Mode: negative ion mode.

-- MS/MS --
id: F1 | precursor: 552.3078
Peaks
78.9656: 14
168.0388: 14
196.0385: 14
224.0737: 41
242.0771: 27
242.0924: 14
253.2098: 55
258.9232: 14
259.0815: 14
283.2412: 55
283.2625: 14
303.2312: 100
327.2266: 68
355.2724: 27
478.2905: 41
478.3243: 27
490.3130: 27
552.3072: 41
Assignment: C29H47NO7P-; most likely C29H48NO7P as [M-H]-. No structure assigned. Class: Glycerophospholipids. A better scan would help confirm this. Confidence 0.90. It comes off at 3.0 min.
Peaks: 552.3072 C29H47NO7P- (precursor) | 303.2312 C20H31O2- | 283.2625 C18H35O2- | 283.2412 C21H31-
Candidates for C29H48NO7P [M-H]-, with the chance of each: CCC=CCC=CCC=CCC=CCC=CCC=CCCC(=O)OCC(O)COP(=O)(O)OCCN(C)C (in silico): 12% | other: 88%

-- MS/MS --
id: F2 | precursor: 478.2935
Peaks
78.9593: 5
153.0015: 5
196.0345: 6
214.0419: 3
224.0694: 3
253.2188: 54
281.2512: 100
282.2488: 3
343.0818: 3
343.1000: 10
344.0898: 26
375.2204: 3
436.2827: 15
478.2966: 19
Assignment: Ion formula C23H45NO7P-; adduct and structure open. It comes off at 3.0 min.

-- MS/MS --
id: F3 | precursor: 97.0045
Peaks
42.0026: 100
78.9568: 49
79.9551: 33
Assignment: Likely inorganic or metal-containing ion. Confidence 0.80. It comes off at 3.0 min.

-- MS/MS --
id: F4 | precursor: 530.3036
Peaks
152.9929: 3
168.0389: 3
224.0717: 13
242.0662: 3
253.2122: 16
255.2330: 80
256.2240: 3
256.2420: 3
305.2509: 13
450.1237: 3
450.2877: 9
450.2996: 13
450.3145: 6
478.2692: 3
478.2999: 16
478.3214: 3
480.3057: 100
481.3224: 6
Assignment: Tentatively the lipid LPC 16:0 (C24H50NO7P, [M+Cl]-). Confidence 0.65. It comes off at 3.0 min.
Peaks: 450.2877 C23H46ClNO3P- loss of CH4O4 | 255.2330 C16H31O2-

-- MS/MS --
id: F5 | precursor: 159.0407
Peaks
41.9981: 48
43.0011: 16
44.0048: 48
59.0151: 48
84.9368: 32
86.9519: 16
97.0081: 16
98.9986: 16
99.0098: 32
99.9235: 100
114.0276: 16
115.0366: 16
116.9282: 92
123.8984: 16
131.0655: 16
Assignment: Tentative composition C5H7N2O4-. A better scan would help confirm this. Much of the strong signal is not assigned to this ion. The spectrum may be mixed. It comes off at 3.0 min.

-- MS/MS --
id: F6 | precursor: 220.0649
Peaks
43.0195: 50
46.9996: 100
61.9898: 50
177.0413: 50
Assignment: Ion formula C8H14NO4S-; adduct and structure open. A better scan would help confirm this. Much of the strong signal is not assigned to this ion. It comes off at 3.0 min.

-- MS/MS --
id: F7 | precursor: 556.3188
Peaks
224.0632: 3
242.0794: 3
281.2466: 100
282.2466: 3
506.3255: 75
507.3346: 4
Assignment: Tentatively the lipid LPC 18:1 (C26H52NO7P, [M+Cl]-). Confidence 0.57. It comes off at 3.0 min.
Peaks: 281.2466 C18H33O2-

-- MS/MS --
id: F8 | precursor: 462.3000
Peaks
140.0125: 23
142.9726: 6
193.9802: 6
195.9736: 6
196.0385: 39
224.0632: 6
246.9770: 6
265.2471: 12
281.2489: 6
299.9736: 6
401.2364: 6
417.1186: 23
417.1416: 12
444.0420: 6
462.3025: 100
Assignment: Tentatively the lipid LPE O-18:2 (C23H46NO6P, [M-H]-). It comes off at 3.0 min.

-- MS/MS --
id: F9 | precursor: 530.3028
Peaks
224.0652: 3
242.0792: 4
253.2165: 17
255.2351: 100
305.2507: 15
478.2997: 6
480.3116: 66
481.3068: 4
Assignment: Ion formula C24H50ClNO7P-; adduct and structure open. It comes off at 3.1 min.

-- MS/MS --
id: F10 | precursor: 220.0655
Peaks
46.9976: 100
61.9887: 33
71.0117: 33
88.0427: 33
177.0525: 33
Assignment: Ion formula C8H14NO4S-; adduct and structure open. A better scan would help confirm this. Much of the strong signal is not assigned to this ion. It comes off at 3.1 min.

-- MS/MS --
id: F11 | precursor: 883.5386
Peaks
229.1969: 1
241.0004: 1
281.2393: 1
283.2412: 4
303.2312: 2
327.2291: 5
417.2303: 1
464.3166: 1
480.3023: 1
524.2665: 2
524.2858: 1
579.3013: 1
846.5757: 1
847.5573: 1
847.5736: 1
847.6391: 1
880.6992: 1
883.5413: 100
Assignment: Likely the lipid PI 38:5 (C47H81O13P, [M-H]-). A better scan would help confirm this. Confidence 0.71. It comes off at 3.0 min.
Peaks: 883.5413 C47H80O13P- (precursor) | 327.2291 C15H36O5P- | 303.2312 C20H31O2- | 283.2412 C21H31- | 241.0004 C9H5O8- | 229.1969 C17H25-

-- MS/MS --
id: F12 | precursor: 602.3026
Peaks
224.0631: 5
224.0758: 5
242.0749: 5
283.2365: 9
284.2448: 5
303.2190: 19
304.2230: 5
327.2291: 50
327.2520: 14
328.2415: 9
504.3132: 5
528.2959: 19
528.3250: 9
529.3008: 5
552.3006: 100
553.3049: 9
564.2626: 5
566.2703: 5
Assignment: Tentative composition C30H50ClNO7P-. A better scan would help confirm this. It comes off at 3.0 min.

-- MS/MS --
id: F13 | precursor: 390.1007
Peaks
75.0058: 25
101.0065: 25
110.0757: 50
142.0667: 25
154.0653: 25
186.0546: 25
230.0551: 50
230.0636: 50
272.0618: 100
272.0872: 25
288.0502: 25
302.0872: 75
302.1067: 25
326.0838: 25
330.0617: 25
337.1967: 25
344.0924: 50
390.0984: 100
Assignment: Precursor loses CH2O2 to 344.0924, CH2O2 + H2O to 326.0838. By mass alone: 142.0667 C10H8N-. No formula scored well. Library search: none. It comes off at 3.0 min.

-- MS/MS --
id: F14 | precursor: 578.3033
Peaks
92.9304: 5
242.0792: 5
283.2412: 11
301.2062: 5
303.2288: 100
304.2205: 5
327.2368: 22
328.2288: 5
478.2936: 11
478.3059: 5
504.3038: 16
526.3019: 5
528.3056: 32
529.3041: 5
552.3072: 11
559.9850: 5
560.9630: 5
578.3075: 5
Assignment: Tentative composition C28H50ClNO7P-. A better scan would help confirm this. Much of the strong signal is not assigned to this ion. It comes off at 3.0 min.

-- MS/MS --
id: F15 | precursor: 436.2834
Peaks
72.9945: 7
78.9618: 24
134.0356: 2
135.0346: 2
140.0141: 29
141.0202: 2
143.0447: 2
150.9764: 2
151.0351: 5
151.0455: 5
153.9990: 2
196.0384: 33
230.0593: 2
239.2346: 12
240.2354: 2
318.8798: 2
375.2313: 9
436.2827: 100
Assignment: Tentative composition C21H43NO6P-. A better scan would help confirm this. It comes off at 3.0 min.

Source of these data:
Species: Homo sapiens
MS platform: ABI Sciex 6600 TripleTOF
Genotype: circLARP2 knockout
Material: Cultured cells
Strain: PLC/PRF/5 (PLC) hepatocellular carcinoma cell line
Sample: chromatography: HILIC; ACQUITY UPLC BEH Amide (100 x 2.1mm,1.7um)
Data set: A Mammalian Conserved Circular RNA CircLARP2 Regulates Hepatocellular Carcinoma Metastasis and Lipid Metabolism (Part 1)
